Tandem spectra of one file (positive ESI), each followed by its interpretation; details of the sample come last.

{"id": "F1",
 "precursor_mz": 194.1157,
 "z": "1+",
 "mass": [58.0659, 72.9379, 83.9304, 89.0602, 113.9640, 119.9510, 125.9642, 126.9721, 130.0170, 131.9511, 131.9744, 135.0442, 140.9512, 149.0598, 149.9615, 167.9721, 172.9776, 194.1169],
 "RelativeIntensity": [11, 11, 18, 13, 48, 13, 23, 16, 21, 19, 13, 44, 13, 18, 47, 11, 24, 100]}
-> Likely inorganic or metal-containing ion. A better scan would help confirm this. It comes off at 273 s.

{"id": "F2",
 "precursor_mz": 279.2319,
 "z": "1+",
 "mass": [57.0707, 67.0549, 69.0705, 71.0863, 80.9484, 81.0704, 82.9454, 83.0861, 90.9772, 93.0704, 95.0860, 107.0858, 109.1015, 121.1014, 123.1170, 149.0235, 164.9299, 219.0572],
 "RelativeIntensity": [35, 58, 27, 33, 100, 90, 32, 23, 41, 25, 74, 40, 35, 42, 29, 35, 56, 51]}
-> The ion is C18H31O2+. It comes off at 278 s.
Fragment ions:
57.0707 C4H9+
67.0549 C5H7+
69.0705 C5H9+
71.0863 C5H11+
81.0704 C6H9+ (loss of C12H22O2)
83.0861 C6H11+ (loss of C12H20O2)
93.0704 C7H9+ (loss of C11H22O2)
95.0860 C7H11+ (loss of C11H20O2)
107.0858 C8H11+ (loss of C10H20O2)
109.1015 C8H13+ (loss of C10H18O2)
121.1014 C9H13+ (loss of C9H18O2)
123.1170 C9H15+ (loss of C9H16O2)

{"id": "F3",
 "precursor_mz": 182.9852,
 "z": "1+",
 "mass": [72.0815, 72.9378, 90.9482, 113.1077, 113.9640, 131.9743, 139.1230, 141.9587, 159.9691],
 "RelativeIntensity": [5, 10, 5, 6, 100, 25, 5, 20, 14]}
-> Likely inorganic or metal-containing ion. It comes off at 279 s.

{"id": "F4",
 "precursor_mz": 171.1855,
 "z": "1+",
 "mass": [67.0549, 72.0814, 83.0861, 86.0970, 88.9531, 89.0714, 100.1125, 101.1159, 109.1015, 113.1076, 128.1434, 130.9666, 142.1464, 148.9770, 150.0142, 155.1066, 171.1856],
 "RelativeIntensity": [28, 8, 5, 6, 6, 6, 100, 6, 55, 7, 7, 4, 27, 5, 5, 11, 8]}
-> C10H23N2+; most likely C10H22N2 as [M+H]+. No structure assigned. It comes off at 277 s.
Fragment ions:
67.0549 C5H7+ (loss of C5H16N2)
72.0814 C4H10N+ (loss of C6H13N)
83.0861 C6H11+ (loss of C4H12N2)
86.0970 C5H12N+ (loss of C5H11N)
100.1125 C6H14N+ (loss of C4H9N)
113.1076 C6H13N2+ (loss of C4H10)
128.1434 C8H18N+ (loss of C2H5N)
171.1856 C10H23N2+ (precursor)

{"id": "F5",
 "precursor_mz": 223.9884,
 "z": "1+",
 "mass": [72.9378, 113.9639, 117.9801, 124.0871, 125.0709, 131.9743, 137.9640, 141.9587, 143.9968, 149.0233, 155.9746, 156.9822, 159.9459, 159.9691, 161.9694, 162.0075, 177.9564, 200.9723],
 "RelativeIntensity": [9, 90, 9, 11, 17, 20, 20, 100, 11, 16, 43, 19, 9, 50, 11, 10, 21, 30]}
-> Likely inorganic or metal-containing ion. It comes off at 277 s.

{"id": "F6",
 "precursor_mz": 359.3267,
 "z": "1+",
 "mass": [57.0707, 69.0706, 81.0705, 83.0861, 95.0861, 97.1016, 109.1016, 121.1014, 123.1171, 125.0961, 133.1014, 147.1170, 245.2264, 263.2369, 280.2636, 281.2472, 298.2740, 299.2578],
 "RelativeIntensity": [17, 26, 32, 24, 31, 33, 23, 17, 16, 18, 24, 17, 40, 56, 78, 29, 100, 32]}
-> Best ion formula, uncertain: C20H43N2O3+. The call may need more than this one scan. It comes off at 274 s.
Fragment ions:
57.0707 C4H9+
69.0706 C5H9+
81.0705 C6H9+
83.0861 C6H11+
95.0861 C7H11+
97.1016 C7H13+
109.1016 C8H13+
121.1014 C9H13+
123.1171 C9H15+
125.0961 C8H13O+
133.1014 C10H13+
147.1170 C11H15+
245.2264 C18H29+ (loss of C2H14N2O3)
263.2369 C18H31O+ (loss of C2H12N2O2)
280.2636 C18H34NO+ (loss of C2H9NO2)
298.2740 C18H36NO2+ (loss of C2H7NO)

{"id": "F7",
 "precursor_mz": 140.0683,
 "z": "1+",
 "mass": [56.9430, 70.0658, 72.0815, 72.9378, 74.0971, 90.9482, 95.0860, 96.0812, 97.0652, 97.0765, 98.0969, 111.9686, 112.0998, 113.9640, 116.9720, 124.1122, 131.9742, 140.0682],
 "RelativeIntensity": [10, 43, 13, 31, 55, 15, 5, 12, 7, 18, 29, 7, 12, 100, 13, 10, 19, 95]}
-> Best ion formula, uncertain: C5H11NNaO2+. The call may need more than this one scan. Some main peaks are unassigned, so the spectrum may be mixed. It comes off at 272 s.

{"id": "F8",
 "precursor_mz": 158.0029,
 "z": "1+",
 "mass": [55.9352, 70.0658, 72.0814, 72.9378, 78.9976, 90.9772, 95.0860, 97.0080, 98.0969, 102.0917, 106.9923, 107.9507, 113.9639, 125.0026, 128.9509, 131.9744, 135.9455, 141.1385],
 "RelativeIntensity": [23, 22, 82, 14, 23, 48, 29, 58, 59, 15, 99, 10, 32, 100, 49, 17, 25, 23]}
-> Formula: undetermined. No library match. It comes off at 276 s.

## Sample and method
Species: Homo sapiens
Acquired on: Q Exactive
Study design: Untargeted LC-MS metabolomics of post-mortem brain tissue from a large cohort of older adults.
Material: brain tissue
Data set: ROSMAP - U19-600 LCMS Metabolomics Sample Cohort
